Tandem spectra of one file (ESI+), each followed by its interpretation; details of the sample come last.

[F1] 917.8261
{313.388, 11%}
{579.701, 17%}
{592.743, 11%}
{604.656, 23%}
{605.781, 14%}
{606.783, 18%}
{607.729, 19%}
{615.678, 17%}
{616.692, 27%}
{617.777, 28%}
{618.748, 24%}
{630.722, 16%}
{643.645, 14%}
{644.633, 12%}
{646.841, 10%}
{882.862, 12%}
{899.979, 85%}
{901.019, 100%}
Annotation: Tentative composition C57H109N2O6+. A better scan would help confirm this. Retention 71.2 min.

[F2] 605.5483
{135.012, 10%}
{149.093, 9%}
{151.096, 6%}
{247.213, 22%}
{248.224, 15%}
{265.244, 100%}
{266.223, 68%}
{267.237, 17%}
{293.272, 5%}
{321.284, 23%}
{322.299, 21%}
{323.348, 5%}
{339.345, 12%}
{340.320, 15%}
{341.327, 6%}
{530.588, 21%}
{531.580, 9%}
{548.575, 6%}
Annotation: Composition C39H73O4+; not identified further. A better scan would help confirm this. Retention 71.3 min.

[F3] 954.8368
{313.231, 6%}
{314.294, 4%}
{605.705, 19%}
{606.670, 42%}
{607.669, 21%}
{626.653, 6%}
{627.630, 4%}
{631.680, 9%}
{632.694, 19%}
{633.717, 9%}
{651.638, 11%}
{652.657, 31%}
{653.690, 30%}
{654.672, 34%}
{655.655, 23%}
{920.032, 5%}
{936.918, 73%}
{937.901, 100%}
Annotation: Composition C61H110NO6+; not identified further. The selected precursor is its M+2 isotope peak. Retention 71.3 min.

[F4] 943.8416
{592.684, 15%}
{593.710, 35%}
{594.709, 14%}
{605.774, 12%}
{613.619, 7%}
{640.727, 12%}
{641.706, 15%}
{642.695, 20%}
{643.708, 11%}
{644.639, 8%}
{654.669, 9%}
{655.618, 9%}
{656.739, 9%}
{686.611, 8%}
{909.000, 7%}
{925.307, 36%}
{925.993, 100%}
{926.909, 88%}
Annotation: Tentative composition C59H111N2O6+. Another ion of the same compound would help confirm this. Retention 71.4 min.

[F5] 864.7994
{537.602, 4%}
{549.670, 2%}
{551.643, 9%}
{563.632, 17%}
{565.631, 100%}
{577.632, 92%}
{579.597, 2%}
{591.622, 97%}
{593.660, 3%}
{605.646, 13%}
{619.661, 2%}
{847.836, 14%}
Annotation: Tentative composition C54H106NO6+. A better scan would help confirm this. Retention 71.4 min.

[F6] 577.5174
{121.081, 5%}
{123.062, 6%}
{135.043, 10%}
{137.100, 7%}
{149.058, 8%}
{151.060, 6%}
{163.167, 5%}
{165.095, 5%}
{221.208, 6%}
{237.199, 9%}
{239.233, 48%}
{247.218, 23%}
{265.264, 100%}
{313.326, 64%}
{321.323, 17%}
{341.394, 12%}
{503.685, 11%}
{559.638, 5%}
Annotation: Composition C37H69O4+; not identified further. A better scan would help confirm this. Retention 71.5 min.

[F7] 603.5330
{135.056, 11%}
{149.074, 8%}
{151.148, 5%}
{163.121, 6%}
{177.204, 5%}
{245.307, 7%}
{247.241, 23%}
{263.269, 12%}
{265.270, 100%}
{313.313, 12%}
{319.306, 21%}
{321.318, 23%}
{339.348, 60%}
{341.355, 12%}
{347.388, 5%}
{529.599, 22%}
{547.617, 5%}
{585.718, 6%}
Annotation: Tentative composition C39H71O4+. A better scan would help confirm this. Retention 71.5 min.

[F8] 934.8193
{95.085, 14%} = C7H11+
{184.073, 14%} = C9H12O4+•
{265.252, 10%} = C18H33O+
{603.532, 11%} = C39H71O4+
{605.550, 43%} = C39H73O4+
{606.553, 17%}
{623.502, 13%} = C41H67O4+
{625.516, 14%}
{627.533, 84%} = C41H71O4+
{628.539, 39%}
{629.550, 64%} = C41H73O4+
{630.554, 26%}
{649.517, 76%} = C43H69O4+
{650.521, 37%}
{651.532, 100%} = C43H71O4+
{652.536, 46%}
{655.567, 14%} = C43H75O4+
{677.548, 18%} = C45H73O4+
Annotation: Tentative composition C61H108NO5+. Retention 71.5 min.

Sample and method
Organism or sample type: Homo sapiens
Acquired on: LTQ Orbitrap Velos
Time: 12 hours
Material: Calu-3 2B4 cells
Method: lipidomics, positive mode
Treatment: MERS-CoV delta4b mutant infection
Project: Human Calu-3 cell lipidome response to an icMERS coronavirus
